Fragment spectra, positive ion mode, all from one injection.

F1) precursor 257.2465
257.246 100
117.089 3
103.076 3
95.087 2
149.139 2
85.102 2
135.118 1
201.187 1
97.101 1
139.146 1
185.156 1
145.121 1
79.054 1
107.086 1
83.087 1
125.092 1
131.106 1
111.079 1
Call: Likely formula C16H32O2 ([M+H]+, ion C16H33O2+). Retention 7.6 min.

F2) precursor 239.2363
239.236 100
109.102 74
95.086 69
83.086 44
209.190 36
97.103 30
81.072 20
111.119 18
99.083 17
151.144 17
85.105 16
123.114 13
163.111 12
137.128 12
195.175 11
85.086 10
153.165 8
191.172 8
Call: Likely formula C16H30O ([M+H]+, ion C16H31O+). Retention 7.6 min.
Peak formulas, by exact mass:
- 83.086 = C6H11+
- 95.086 = C7H11+
- 109.102 = C8H13+
- 195.175 = C13H23O+
- 209.190 = C14H25O+
- 239.236 = C16H31O+ (precursor)

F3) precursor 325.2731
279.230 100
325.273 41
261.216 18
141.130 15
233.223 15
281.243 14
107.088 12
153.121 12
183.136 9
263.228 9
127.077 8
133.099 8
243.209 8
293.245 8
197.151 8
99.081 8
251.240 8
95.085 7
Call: Ion formula probably C20H37O3+. Retention 7.6 min.
Peak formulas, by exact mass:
- 95.085 = C7H11+
- 99.081 = C6H11O+
- 183.136 = C11H19O2+
- 243.209 = C18H27+
- 279.230 = C18H31O2+
- 325.273 = C20H37O3+ (precursor)

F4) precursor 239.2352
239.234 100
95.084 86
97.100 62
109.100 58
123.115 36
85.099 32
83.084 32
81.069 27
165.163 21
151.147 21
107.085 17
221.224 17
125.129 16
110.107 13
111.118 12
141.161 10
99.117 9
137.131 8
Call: Precursor loses H2O to 221.224. By mass alone: 99.117 C7H15+, 83.084 C6H11+. Retention 7.6 min.

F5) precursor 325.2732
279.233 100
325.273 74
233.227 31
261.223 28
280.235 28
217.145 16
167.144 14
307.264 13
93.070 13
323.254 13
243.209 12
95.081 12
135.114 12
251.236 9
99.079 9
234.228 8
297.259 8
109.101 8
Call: Likely formula C20H36O3 ([M+H]+, ion C20H37O3+). This scan alone may not settle the call. Retention 7.6 min.
Peak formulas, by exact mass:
- 93.070 = C7H9+
- 99.079 = C6H11O+
- 109.101 = C8H13+
- 233.227 = C17H29+
- 243.209 = C18H27+
- 251.236 = C17H31O+
- 261.223 = C18H29O+
- 279.233 = C18H31O2+
- 307.264 = C20H35O2+
- 325.273 = C20H37O3+ (precursor)

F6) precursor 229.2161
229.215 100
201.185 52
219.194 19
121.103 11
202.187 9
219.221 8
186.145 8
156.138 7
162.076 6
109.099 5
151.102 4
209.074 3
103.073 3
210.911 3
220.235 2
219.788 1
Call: Tentatively Ethyl dodecanoate, CCCCCCCCCCCC(=O)OCC or a related isomer (C14H28O2, [M+H]+). Retention 7.6 min.

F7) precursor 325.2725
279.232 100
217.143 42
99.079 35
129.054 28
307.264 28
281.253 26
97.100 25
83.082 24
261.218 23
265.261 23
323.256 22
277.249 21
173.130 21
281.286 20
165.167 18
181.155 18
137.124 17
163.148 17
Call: Precursor loses C2H6O to 279.232. By mass alone: 163.148 C12H19+, 97.100 C7H13+. Retention 7.7 min.

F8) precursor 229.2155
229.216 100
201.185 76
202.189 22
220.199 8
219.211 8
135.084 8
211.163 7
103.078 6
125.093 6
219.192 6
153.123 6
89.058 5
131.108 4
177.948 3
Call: Tentatively Ethyl dodecanoate, CCCCCCCCCCCC(=O)OCC or a related isomer (C14H28O2, [M+H]+). This scan alone may not settle the call. Retention 7.7 min.
Peak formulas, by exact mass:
- 201.185 = C12H25O2+
- 229.216 = C14H29O2+ (precursor)
Candidates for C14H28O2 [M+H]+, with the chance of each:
- Ethyl dodecanoate, CCCCCCCCCCCC(=O)OCC (0.52)
- none of these (0.48)

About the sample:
Organism: Homo sapiens
Acquired on: maXis
Preparation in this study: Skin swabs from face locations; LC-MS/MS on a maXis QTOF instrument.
Treatment: Colgate facial cleanser
Time: day 1, 24 hours after first use
Material: facial skin swab
Title: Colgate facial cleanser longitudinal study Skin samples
